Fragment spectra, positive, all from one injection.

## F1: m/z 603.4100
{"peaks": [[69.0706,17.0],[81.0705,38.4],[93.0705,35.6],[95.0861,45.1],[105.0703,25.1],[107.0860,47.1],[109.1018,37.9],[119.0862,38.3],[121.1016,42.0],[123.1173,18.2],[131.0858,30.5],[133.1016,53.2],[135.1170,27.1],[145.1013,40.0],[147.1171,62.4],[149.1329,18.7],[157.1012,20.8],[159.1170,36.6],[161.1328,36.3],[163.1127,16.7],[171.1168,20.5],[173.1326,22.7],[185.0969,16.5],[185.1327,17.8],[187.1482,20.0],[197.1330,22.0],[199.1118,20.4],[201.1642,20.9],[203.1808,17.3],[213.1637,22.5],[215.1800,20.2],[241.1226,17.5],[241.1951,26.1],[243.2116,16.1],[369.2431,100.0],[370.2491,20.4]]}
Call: Low-mass fragments fit 173.1326 C13H17+, 171.1168 C13H15+, 163.1127 C11H15O+, 161.1328 C12H17+, 157.1012 C12H13+, 149.1329 C11H17+, 131.0858 C10H11+, 123.1173 C9H15+, 119.0862 C9H11+, 109.1018 C8H13+, 107.0860 C8H11+, 105.0703 C8H9+, 95.0861 C7H11+, 93.0705 C7H9+, 81.0705 C6H9+, 69.0706 C5H9+. tR 7.1 min.

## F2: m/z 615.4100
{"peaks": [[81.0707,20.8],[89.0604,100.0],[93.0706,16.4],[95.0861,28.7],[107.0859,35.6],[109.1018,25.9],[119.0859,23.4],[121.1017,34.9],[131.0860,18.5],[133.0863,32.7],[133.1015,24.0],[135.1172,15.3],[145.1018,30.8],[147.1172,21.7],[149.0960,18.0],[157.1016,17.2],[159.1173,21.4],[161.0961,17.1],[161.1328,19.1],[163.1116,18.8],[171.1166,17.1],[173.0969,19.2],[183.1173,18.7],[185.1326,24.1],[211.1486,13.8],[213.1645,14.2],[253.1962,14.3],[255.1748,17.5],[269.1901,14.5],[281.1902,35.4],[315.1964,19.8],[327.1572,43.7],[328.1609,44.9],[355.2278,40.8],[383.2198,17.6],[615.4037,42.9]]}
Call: Low-mass fragments fit 171.1166 C13H15+, 161.1328 C12H17+, 157.1016 C12H13+, 149.0960 C10H13O+, 131.0860 C10H11+, 119.0859 C9H11+, 109.1018 C8H13+, 107.0859 C8H11+, 95.0861 C7H11+, 93.0706 C7H9+, 89.0604 C4H9O2+. Often a marker: 89.0604 (polyethylene glycol unit); isomers are possible. tR 7.1 min.

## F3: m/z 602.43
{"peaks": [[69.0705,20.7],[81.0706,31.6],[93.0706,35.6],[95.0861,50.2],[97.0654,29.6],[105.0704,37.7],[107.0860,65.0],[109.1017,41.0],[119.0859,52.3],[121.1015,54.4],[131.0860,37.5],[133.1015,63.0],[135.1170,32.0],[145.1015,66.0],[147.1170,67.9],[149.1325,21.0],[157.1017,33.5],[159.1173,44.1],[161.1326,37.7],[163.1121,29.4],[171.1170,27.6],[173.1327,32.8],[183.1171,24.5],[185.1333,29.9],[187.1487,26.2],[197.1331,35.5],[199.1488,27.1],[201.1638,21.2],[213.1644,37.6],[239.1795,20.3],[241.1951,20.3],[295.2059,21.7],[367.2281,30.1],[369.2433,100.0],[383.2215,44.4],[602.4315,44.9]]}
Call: Low-mass fragments fit 173.1327 C13H17+, 171.1170 C13H15+, 163.1121 C11H15O+, 161.1326 C12H17+, 157.1017 C12H13+, 149.1325 C11H17+, 131.0860 C10H11+, 119.0859 C9H11+, 109.1017 C8H13+, 107.0860 C8H11+, 105.0704 C8H9+, 97.0654 C6H9O+, 95.0861 C7H11+, 93.0706 C7H9+, 81.0706 C6H9+, 69.0705 C5H9+. tR 7.1 min.

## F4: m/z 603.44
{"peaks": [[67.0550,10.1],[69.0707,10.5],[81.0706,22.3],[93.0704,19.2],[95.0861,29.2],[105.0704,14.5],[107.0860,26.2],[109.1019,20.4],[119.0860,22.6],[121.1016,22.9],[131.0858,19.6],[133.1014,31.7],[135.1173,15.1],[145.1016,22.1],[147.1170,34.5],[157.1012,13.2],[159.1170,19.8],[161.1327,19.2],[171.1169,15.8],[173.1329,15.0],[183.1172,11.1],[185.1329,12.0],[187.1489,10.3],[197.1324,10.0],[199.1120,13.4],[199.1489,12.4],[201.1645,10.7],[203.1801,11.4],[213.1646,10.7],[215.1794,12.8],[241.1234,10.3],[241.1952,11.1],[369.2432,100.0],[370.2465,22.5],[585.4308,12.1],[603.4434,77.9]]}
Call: Low-mass fragments fit 173.1329 C13H17+, 171.1169 C13H15+, 161.1327 C12H17+, 157.1012 C12H13+, 131.0858 C10H11+, 119.0860 C9H11+, 109.1019 C8H13+, 107.0860 C8H11+, 105.0704 C8H9+, 95.0861 C7H11+, 93.0704 C7H9+, 81.0706 C6H9+, 67.0550 C5H7+. tR 7.1 min.

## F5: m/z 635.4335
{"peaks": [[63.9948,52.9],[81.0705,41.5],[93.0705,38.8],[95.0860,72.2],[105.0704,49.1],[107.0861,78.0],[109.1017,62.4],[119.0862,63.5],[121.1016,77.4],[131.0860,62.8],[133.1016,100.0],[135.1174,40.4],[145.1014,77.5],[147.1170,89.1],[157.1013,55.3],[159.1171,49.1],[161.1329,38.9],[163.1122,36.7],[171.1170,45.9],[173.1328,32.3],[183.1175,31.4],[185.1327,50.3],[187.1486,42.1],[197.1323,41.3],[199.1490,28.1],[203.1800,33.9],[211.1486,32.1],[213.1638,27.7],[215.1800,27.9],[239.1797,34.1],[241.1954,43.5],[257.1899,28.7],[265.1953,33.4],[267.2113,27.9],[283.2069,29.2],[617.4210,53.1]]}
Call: Low-mass fragments fit 173.1328 C13H17+, 171.1170 C13H15+, 163.1122 C11H15O+, 161.1329 C12H17+, 157.1013 C12H13+, 131.0860 C10H11+, 119.0862 C9H11+, 109.1017 C8H13+, 107.0861 C8H11+, 105.0704 C8H9+, 95.0860 C7H11+, 93.0705 C7H9+, 81.0705 C6H9+. tR 7.1 min.

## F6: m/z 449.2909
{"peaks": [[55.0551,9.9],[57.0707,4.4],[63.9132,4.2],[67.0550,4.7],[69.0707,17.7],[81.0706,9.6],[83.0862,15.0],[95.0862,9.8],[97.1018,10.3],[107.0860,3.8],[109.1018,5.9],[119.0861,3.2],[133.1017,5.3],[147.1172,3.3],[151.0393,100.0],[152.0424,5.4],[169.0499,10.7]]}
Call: Low-mass fragments fit 169.0499 C8H9O4+, 109.1018 C8H13+, 97.1018 C7H13+, 95.0862 C7H11+, 83.0862 C6H11+, 81.0706 C6H9+, 69.0707 C5H9+. tR 7.1 min.

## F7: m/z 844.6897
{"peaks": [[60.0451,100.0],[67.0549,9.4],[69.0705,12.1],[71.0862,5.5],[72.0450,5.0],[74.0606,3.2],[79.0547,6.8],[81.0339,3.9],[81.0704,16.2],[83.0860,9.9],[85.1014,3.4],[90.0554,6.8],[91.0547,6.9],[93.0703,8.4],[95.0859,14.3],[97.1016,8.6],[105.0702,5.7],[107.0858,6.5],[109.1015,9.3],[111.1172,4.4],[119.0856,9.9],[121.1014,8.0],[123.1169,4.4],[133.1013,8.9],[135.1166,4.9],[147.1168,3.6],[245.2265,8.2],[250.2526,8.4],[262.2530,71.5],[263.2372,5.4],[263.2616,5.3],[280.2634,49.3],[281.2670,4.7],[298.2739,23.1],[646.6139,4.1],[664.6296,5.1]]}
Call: Low-mass fragments fit 119.0856 C9H11+, 109.1015 C8H13+, 107.0858 C8H11+, 105.0702 C8H9+, 97.1016 C7H13+, 95.0859 C7H11+, 93.0703 C7H9+, 91.0547 C7H7+, 90.0554 C3H8NO2+, 83.0860 C6H11+, 81.0704 C6H9+, 79.0547 C6H7+, 71.0862 C5H11+, 69.0705 C5H9+, 67.0549 C5H7+, 60.0451 C2H6NO+. tR 7.1 min.

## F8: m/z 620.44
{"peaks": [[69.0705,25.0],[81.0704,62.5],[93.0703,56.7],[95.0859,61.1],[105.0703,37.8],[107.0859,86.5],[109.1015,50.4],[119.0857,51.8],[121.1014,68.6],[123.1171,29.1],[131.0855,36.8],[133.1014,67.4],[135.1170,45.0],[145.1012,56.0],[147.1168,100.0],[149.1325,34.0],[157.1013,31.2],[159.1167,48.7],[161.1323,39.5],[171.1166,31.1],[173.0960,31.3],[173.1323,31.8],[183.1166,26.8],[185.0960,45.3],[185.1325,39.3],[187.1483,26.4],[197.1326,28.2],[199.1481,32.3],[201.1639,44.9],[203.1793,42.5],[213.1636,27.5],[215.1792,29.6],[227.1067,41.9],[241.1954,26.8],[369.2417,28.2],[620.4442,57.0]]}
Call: Low-mass fragments fit 173.1323 C13H17+, 171.1166 C13H15+, 161.1323 C12H17+, 157.1013 C12H13+, 149.1325 C11H17+, 131.0855 C10H11+, 123.1171 C9H15+, 119.0857 C9H11+, 109.1015 C8H13+, 107.0859 C8H11+, 105.0703 C8H9+, 95.0859 C7H11+, 93.0703 C7H9+, 81.0704 C6H9+, 69.0705 C5H9+. tR 7.1 min.

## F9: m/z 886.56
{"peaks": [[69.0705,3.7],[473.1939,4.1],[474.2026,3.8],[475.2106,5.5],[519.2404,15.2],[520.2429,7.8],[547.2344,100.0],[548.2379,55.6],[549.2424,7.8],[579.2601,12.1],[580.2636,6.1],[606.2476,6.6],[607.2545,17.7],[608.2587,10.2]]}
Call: Ion formula probably C55H73N4O6+. What was isolated is the M+1 isotope of that ion. tR 7.1 min.

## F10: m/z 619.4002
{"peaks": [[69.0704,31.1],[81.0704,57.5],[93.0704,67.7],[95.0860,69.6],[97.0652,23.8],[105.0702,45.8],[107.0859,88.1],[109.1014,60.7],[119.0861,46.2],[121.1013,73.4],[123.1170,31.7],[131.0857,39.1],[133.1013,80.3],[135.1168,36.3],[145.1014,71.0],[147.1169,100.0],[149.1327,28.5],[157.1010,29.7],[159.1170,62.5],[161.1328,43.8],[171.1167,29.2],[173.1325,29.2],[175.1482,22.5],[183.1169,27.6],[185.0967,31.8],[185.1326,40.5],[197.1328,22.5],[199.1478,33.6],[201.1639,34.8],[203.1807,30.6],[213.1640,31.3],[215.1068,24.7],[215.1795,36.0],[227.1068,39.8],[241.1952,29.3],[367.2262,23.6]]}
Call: Low-mass fragments fit 173.1325 C13H17+, 171.1167 C13H15+, 161.1328 C12H17+, 157.1010 C12H13+, 149.1327 C11H17+, 131.0857 C10H11+, 123.1170 C9H15+, 119.0861 C9H11+, 109.1014 C8H13+, 107.0859 C8H11+, 105.0702 C8H9+, 97.0652 C6H9O+, 95.0860 C7H11+, 93.0704 C7H9+, 81.0704 C6H9+, 69.0704 C5H9+. tR 7.1 min.

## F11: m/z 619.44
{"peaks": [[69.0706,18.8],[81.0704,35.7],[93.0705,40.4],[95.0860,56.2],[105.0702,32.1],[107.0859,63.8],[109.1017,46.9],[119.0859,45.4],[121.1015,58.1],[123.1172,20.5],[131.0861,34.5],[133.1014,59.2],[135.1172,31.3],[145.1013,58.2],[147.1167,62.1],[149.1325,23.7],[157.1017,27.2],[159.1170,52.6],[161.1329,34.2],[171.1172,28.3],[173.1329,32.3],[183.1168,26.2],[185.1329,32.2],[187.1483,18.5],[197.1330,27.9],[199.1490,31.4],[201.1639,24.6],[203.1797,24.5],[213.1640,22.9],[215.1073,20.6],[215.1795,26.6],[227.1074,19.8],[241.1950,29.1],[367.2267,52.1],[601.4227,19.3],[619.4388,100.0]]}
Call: Low-mass fragments fit 173.1329 C13H17+, 171.1172 C13H15+, 161.1329 C12H17+, 157.1017 C12H13+, 149.1325 C11H17+, 131.0861 C10H11+, 123.1172 C9H15+, 119.0859 C9H11+, 109.1017 C8H13+, 107.0859 C8H11+, 105.0702 C8H9+, 95.0860 C7H11+, 93.0705 C7H9+, 81.0704 C6H9+, 69.0706 C5H9+. tR 7.1 min.

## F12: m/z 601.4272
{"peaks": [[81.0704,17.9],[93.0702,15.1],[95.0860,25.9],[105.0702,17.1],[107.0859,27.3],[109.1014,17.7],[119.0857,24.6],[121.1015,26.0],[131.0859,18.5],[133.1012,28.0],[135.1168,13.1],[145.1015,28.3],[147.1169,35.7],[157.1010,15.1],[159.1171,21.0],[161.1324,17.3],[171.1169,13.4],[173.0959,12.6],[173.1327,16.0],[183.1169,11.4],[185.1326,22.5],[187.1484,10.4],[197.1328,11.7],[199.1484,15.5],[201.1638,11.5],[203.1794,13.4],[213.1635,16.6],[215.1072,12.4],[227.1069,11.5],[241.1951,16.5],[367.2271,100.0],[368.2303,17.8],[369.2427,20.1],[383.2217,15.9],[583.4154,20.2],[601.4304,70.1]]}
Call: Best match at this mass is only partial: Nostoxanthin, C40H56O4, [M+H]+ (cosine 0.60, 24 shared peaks). Low-mass fragments fit 173.1327 C13H17+, 171.1169 C13H15+, 161.1324 C12H17+, 157.1010 C12H13+, 131.0859 C10H11+, 119.0857 C9H11+, 109.1014 C8H13+, 107.0859 C8H11+, 105.0702 C8H9+, 95.0860 C7H11+, 93.0702 C7H9+, 81.0704 C6H9+. tR 7.1 min.

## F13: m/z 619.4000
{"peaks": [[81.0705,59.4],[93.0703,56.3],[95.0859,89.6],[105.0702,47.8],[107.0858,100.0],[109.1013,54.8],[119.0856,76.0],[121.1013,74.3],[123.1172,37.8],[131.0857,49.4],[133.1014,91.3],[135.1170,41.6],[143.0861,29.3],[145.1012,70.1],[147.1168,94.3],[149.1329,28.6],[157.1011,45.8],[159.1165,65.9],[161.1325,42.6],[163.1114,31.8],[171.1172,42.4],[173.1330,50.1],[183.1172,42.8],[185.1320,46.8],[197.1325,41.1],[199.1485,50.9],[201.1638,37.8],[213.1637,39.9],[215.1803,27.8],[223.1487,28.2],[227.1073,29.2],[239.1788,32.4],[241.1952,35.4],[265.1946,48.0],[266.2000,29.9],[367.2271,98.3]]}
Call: Low-mass fragments fit 173.1330 C13H17+, 171.1172 C13H15+, 161.1325 C12H17+, 157.1011 C12H13+, 149.1329 C11H17+, 143.0861 C11H11+, 131.0857 C10H11+, 123.1172 C9H15+, 119.0856 C9H11+, 109.1013 C8H13+, 107.0858 C8H11+, 105.0702 C8H9+, 95.0859 C7H11+, 93.0703 C7H9+, 81.0705 C6H9+. tR 7.1 min.

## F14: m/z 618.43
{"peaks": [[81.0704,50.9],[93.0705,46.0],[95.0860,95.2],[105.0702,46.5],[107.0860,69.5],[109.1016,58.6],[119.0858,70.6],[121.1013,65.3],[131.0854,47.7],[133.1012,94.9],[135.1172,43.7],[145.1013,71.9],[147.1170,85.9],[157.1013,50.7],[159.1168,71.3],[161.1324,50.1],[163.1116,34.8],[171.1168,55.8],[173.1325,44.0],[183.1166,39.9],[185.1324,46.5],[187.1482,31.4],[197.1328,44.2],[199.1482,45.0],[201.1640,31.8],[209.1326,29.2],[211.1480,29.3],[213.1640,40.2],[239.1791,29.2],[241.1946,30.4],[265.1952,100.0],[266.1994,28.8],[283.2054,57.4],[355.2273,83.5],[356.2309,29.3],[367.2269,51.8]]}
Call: Low-mass fragments fit 173.1325 C13H17+, 171.1168 C13H15+, 161.1324 C12H17+, 157.1013 C12H13+, 131.0854 C10H11+, 119.0858 C9H11+, 109.1016 C8H13+, 107.0860 C8H11+, 105.0702 C8H9+, 95.0860 C7H11+, 93.0705 C7H9+, 81.0704 C6H9+. tR 7.1 min.

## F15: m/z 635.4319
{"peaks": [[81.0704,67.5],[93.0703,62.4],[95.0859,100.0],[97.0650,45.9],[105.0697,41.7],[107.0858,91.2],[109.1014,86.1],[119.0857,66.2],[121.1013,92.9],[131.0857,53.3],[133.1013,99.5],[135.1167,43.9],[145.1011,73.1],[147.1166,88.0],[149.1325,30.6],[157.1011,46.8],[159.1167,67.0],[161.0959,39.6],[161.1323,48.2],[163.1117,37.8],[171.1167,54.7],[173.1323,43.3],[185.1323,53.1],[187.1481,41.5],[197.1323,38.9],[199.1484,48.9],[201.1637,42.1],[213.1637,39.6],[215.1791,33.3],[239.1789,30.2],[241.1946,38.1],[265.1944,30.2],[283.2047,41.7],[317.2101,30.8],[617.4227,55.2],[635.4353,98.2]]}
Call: Low-mass fragments fit 173.1323 C13H17+, 171.1167 C13H15+, 161.1323 C12H17+, 157.1011 C12H13+, 149.1325 C11H17+, 131.0857 C10H11+, 119.0857 C9H11+, 109.1014 C8H13+, 107.0858 C8H11+, 105.0697 C8H9+, 97.0650 C6H9O+, 95.0859 C7H11+, 93.0703 C7H9+, 81.0704 C6H9+. tR 7.1 min.

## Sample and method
Source: Euphorbiaceae
MS platform: Q-Exactive Plus
Study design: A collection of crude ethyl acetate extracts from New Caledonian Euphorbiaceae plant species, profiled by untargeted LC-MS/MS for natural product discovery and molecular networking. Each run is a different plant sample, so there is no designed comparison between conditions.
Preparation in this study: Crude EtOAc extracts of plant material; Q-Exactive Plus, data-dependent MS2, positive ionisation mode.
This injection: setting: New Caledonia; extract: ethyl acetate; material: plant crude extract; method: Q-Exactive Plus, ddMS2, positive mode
Title: New Caledonian Euphorbiaceae part1
MassIVE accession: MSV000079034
